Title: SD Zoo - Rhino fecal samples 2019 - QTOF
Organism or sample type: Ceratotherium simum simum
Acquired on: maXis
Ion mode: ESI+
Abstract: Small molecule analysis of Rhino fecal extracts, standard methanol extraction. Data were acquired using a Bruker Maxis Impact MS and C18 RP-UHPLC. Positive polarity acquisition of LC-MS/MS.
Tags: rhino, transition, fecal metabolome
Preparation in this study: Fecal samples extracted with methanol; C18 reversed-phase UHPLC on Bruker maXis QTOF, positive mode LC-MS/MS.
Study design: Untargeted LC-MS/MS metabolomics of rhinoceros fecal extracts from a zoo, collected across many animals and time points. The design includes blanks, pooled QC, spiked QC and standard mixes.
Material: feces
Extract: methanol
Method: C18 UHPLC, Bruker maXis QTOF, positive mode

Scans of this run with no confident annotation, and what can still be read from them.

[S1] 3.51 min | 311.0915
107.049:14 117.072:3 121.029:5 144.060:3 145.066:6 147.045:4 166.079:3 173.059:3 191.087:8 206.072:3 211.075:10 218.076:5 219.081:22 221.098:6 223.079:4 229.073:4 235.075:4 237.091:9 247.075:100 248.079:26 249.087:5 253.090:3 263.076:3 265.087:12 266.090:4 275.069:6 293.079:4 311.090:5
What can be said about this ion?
C18H15O5+; most likely C18H14O5 as [M+H]+. No structure assigned. Estimated probability 0.87.
Peak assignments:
107.049 = C7H7O+
121.029 = C7H5O2+
145.066 = C10H9O+
147.045 = C9H7O2+
191.087 = C15H11+
211.075 = C14H11O2+
219.081 = C16H11O+
237.091 = C16H13O2+
247.075 = C17H11O2+
265.087 = C17H13O3+
275.069 = C18H11O3+
311.090 = precursor

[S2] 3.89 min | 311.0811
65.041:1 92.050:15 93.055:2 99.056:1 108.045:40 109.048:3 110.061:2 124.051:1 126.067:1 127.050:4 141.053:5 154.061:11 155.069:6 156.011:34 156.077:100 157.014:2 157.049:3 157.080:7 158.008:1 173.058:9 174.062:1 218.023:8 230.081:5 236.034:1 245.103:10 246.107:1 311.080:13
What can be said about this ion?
[M+H]+ of C12H14N4O4S, probably Sulfadimethoxine, COc1cc(NS(=O)(=O)c2ccc(N)cc2)nc(OC)n1. Likely class: Benzene and substituted derivatives. Estimated probability 0.79.
Candidates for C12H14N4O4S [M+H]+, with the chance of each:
Sulfadimethoxine, COc1cc(NS(=O)(=O)c2ccc(N)cc2)nc(OC)n1: 0.79
sulphamoprine, COc1cc(OC)nc(NS(=O)(=O)c2ccc(N)cc2)n1: 0.09
Sulfadoxine, COc1ncnc(NS(=O)(=O)c2ccc(N)cc2)c1OC: 0.05
not listed: 0.07
Peak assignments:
92.050 = C6H6N+ (*c1ccc(N)cc1)
108.045 = C6H6NO+
154.061 = C6H8N3O2+ (*Nc1cc(OC)nc(OC)n1)
156.011 = C6H6NO2S+ (*S(=O)(=O)c1ccc(N)cc1)
156.077 = C6H10N3O2+ (*Nc1cc(OC)nc(OC)n1)
218.023 = C6H8N3O4S+ (*S(=O)(=O)Nc1cc(OC)nc(OC)n1)
245.103 = C12H13N4O2+
311.080 = precursor

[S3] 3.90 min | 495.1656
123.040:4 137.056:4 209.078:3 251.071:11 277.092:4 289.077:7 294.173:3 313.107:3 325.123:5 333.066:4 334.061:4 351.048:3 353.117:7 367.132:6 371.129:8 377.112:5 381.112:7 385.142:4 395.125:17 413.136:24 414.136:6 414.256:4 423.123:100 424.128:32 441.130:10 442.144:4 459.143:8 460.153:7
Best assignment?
Tentative composition C27H27O9+. Estimated probability 0.52.
Peak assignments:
251.071 = C16H11O3+
277.092 = C11H17O8+
325.123 = C23H17O2+
353.117 = C24H17O3+
367.132 = C25H19O3+
371.129 = C24H19O4+
381.112 = C25H17O4+
385.142 = C25H21O4+
395.125 = C26H19O4+
413.136 = C26H21O5+
423.123 = C27H19O5+
459.143 = C27H23O7+

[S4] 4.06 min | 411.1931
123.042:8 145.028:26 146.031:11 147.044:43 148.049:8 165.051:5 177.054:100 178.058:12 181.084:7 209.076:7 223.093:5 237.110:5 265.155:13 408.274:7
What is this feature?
[M+H]+ of C23H26N2O5, probably COc1cc(C=CC(=O)NCCCCNC(=O)C=Cc2ccc(O)cc2)ccc1O. Estimated probability 0.76.
Candidates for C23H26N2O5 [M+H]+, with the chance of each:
COc1cc(C=CC(=O)NCCCCNC(=O)C=Cc2ccc(O)cc2)ccc1O: 0.76
not listed: 0.24
Peak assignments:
145.028 = C9H5O2+
147.044 = C9H7O2+ coumaroyl acylium
177.054 = C10H9O3+ feruloyl acylium
265.155 = C14H21N2O3+

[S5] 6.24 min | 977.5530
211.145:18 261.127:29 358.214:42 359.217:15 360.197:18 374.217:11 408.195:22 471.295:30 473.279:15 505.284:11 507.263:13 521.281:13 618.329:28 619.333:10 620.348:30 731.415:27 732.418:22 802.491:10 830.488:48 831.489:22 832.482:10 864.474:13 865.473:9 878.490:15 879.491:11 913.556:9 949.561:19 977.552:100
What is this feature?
[M+H]+ of C51H76N8O9S; a weak lead is Cyclolinopeptide E, CCC(C)C1NC(=O)C(Cc2ccccc2)NC(=O)C(C(C)CC)NC(=O)C2CCCN2C(=O)C(Cc2ccccc2)NC(=O)C(C(C)C)NC(=O)C(C(C)CC)NC(=O)C(CC[S+](C)[O-])NC1=O or something close to it. Likely class: Carboxylic acids and derivatives. Estimated probability 0.52.
Candidates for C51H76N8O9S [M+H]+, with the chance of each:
CCC(C)C1N=C(O)C(Cc2ccccc2)N=C(O)C(CC(C)C)N=C(O)C2CCCN2C(=O)C(Cc2ccccc2)N=C(O)C(C(C)C)N=C(O)C(CC(C)C)N=C(O)C(CC[S+](C)[O-])N=C1O: 0.30
Cyclolinopeptide E, CCC(C)C1NC(=O)C(Cc2ccccc2)NC(=O)C(C(C)CC)NC(=O)C2CCCN2C(=O)C(Cc2ccccc2)NC(=O)C(C(C)C)NC(=O)C(C(C)CC)NC(=O)C(CC[S+](C)[O-])NC1=O: 0.10
not listed: 0.60
Peak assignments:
878.490 = C46H68N7O8S+
949.561 = C50H77N8O8S+
977.552 = precursor

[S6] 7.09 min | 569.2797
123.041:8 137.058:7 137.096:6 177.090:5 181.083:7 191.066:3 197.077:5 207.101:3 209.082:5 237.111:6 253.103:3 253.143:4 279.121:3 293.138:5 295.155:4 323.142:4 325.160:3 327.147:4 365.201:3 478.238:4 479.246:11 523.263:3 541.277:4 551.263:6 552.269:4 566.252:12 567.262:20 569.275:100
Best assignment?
Unknown.

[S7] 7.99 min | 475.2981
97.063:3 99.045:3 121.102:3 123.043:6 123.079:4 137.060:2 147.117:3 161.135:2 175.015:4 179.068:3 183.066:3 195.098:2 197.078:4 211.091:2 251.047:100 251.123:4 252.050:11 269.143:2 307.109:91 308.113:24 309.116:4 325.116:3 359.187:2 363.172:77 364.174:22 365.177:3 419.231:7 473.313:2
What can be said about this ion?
C28H44O4P+; most likely C28H43O4P as [M+H]+. No structure assigned. Estimated probability 0.89.
Candidates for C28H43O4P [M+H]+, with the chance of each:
bis(2,4-ditert-butylphenyl) hydrogen phosphate, CC(C)(C)c1ccc(OP(=O)(O)Oc2ccc(C(C)(C)C)cc2C(C)(C)C)c(C(C)(C)C)c1: 0.30
bis(2,6-ditert-butylphenyl) hydrogen phosphate, CC(C)(C)c1cccc(C(C)(C)C)c1OP(=O)(O)Oc1c(C(C)(C)C)cccc1C(C)(C)C: 0.07
CC(C)(C)CC(C)(C)c1ccc(OP(=O)(O)Oc2ccc(C(C)(C)CC(C)(C)C)cc2)cc1: 0.04
bis(3,5-ditert-butylphenyl) hydrogen phosphate, CC(C)(C)c1cc(OP(=O)(O)Oc2cc(C(C)(C)C)cc(C(C)(C)C)c2)cc(C(C)(C)C)c1: 0.03
not listed: 0.56
Peak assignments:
251.047 = C12H12O4P+
307.109 = C16H20O4P+
363.172 = C20H28O4P+

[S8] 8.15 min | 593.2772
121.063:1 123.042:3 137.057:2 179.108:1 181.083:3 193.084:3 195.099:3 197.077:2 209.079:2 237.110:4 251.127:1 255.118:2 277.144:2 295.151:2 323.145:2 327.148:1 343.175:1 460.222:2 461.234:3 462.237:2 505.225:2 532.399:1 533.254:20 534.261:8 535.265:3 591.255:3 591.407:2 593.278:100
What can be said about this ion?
Tentative composition C35H37N4O5+. Estimated probability 0.51.
Peak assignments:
251.127 = C14H19O4+
323.145 = C24H19O+
327.148 = C22H19N2O+
343.175 = C18H23N4O3+
460.222 = C27H30N3O4+
461.234 = C30H29N4O+
462.237 = C27H32N3O4+
505.225 = C31H29N4O3+
533.254 = C33H33N4O3+
593.278 = precursor

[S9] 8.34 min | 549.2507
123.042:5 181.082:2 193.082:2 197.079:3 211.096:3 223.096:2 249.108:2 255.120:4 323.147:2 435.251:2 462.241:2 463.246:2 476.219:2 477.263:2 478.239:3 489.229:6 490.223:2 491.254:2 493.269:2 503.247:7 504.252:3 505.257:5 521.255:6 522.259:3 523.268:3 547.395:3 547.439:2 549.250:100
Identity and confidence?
Neutral losses: CO to 521.255, CH2O2 to 503.247, C2H4O2 to 489.229.

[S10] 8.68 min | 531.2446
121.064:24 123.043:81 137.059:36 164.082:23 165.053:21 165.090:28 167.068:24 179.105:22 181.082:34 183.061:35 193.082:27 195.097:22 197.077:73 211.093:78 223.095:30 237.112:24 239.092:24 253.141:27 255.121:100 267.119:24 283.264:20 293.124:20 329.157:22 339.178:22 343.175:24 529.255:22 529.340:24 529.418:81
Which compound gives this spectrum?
Unknown.

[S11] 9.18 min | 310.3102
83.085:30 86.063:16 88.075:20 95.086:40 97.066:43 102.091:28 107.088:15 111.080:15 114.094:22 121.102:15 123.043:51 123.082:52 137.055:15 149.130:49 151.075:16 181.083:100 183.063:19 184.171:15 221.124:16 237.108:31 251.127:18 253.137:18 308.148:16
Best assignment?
Tentative composition C20H40NO+. This scan alone may not settle the call. Some main peaks are unassigned, so the spectrum may be mixed.

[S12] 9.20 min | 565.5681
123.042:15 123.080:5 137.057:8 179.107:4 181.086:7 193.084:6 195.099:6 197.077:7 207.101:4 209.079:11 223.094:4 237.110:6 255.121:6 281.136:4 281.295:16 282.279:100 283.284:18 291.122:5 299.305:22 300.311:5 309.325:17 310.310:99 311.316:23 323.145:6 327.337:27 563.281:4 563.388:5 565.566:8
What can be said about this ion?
[M+H]+ of C36H72N2O2; probably N-[2-(hexadecanoylamino)ethyl]octadecanamide, CCCCCCCCCCCCCCCCCC(=O)NCCNC(=O)CCCCCCCCCCCCCCC or a near isomer. Estimated probability 0.70.
Candidates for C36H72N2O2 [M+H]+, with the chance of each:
N-[2-(hexadecanoylamino)ethyl]octadecanamide, CCCCCCCCCCCCCCCCCC(=O)NCCNC(=O)CCCCCCCCCCCCCCC: 0.70
not listed: 0.30
Peak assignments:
123.080 = C8H11O+
281.295 = C18H37N2+
282.279 = C18H36NO+
299.305 = C18H39N2O+
309.325 = C20H41N2+
310.310 = C20H40NO+
327.337 = C20H43N2O+
565.566 = precursor

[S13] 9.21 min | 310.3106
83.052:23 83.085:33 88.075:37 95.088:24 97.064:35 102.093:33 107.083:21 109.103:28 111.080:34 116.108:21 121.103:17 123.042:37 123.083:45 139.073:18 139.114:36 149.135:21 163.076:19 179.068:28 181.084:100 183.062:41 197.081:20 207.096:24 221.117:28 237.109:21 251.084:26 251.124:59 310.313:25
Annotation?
Tentative composition C20H40NO+. This scan alone may not settle the call. Some main peaks are unassigned, so the spectrum may be mixed.

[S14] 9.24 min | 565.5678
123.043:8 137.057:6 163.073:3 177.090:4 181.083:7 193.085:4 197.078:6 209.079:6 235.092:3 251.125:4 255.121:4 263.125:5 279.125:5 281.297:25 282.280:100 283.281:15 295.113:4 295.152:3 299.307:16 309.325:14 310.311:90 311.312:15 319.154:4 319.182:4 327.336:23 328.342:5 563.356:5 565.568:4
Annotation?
[M+H]+ of C36H72N2O2; probably N-[2-(hexadecanoylamino)ethyl]octadecanamide, CCCCCCCCCCCCCCCCCC(=O)NCCNC(=O)CCCCCCCCCCCCCCC or a near isomer. Estimated probability 0.71.
Candidates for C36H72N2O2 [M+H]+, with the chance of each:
N-[2-(hexadecanoylamino)ethyl]octadecanamide, CCCCCCCCCCCCCCCCCC(=O)NCCNC(=O)CCCCCCCCCCCCCCC: 0.71
not listed: 0.29
Peak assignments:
281.297 = C18H37N2+
282.280 = C18H36NO+
299.307 = C18H39N2O+
309.325 = C20H41N2+
310.311 = C20H40NO+
327.336 = C20H43N2O+
565.568 = precursor

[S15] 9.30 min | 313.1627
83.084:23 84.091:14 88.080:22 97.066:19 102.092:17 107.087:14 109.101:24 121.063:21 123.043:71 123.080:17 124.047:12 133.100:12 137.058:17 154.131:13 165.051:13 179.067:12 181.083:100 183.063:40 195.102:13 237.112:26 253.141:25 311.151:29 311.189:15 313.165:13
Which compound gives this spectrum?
C14H26NaO6+; most likely C14H26O6 as [M+Na]+. No structure assigned. Estimated probability 0.73.
Peak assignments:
83.084 = C6H11+
97.066 = C6H9O+
107.087 = C8H11+
109.101 = C8H13+
123.080 = C8H11O+
133.100 = C10H13+
253.141 = C12H22NaO4+
313.165 = precursor

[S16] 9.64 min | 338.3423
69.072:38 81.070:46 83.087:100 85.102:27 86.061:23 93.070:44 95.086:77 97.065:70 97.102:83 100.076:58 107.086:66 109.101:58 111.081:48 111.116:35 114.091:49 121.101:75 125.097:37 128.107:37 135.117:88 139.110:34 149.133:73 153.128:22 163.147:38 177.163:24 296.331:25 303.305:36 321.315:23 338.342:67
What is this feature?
C22H44NO+; most likely C22H43NO as [M+H]+. No structure assigned. Estimated probability 0.95.
Peak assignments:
81.070 = C6H9+
83.087 = C6H11+
85.102 = C6H13+
86.061 = C4H8NO+
93.070 = C7H9+
95.086 = C7H11+
97.065 = C6H9O+
97.102 = C7H13+
100.076 = C5H10NO+
107.086 = C8H11+
109.101 = C8H13+
111.081 = C7H11O+
111.116 = C8H15+
114.091 = C6H12NO+
121.101 = C9H13+
125.097 = C8H13O+
128.107 = C7H14NO+
135.117 = C10H15+
149.133 = C11H17+
153.128 = C10H17O+
163.147 = C12H19+
177.163 = C13H21+
296.331 = C20H42N+
303.305 = C22H39+
321.315 = C22H41O+
338.342 = precursor

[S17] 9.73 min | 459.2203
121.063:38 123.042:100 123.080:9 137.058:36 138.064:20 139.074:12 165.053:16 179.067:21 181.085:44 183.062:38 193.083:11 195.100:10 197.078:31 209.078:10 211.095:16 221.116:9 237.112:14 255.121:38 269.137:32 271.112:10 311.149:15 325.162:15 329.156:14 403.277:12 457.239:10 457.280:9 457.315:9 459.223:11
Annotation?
Tentative composition C20H36NaO10+. Another ion of the same compound would help confirm this. Estimated probability 0.54.
Peak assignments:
123.080 = C8H11O+
139.074 = C6H12NaO2+
311.149 = C14H24NaO6+
325.162 = C15H26NaO6+
329.156 = C14H26NaO7+
459.223 = precursor

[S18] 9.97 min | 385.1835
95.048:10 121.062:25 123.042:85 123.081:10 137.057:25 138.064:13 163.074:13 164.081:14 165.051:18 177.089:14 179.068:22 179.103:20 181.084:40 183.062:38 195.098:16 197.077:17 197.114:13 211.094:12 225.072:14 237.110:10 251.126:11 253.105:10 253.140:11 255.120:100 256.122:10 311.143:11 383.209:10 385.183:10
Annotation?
Tentative composition C17H30NaO8+. Estimated probability 0.60.
Peak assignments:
95.048 = C6H7O+
123.081 = C8H11O+
163.074 = C8H12NaO2+
177.089 = C9H14NaO2+
179.103 = C9H16NaO2+
197.114 = C9H18NaO3+
211.094 = C9H16NaO4+
225.072 = C9H14NaO5+
251.126 = C12H20NaO4+
253.105 = C11H18NaO5+
253.140 = C12H22NaO4+
385.183 = precursor

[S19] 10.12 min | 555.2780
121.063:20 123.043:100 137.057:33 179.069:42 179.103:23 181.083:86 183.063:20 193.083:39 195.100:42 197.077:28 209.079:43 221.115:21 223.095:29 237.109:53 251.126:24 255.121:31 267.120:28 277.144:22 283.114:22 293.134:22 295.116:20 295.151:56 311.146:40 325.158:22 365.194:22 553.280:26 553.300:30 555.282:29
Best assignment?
Formula candidates: C26H44NaO11+, score 0.12.
